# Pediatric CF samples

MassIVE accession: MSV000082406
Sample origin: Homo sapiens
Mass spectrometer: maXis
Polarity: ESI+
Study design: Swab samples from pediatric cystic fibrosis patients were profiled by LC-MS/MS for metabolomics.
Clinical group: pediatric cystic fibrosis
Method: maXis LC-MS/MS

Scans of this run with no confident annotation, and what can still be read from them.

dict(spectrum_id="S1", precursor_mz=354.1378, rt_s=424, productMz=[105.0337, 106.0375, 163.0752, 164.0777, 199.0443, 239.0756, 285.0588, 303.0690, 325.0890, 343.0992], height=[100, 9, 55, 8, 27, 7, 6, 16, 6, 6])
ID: Formula candidates: C13H24NO10+, score 0.43.

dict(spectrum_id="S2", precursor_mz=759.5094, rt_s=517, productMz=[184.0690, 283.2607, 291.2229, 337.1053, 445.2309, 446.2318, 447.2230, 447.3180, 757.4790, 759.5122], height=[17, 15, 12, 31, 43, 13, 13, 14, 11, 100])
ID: Not annotated.

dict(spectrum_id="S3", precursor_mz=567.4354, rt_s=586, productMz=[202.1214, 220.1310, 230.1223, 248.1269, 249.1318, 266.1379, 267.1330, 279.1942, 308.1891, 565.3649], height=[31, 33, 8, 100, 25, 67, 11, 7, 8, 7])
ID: Best ion formula, uncertain: C32H59N2O6+.
Annotated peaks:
  202.1214 C13H16NO+
  248.1269 C14H18NO3+
  266.1379 C14H20NO4+
  267.1330 C13H19N2O4+
  279.1942 C17H27O3+

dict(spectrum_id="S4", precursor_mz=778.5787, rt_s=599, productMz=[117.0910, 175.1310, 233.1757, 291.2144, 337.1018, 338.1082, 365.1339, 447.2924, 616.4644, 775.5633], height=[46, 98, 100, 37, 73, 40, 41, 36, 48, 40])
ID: Fragments with one fitting formula: 117.0910 C6H13O2+.

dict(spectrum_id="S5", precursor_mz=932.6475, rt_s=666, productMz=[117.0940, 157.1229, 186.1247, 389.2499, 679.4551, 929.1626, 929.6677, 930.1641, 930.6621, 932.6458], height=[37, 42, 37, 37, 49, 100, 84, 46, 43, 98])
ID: Unassigned.

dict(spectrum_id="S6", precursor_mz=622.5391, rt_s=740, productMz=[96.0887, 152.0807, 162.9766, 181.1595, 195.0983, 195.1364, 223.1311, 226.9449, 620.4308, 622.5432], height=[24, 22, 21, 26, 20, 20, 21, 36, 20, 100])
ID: Best ion formula, uncertain: C36H73NNaO5+. Another ion of the same compound would help confirm this.
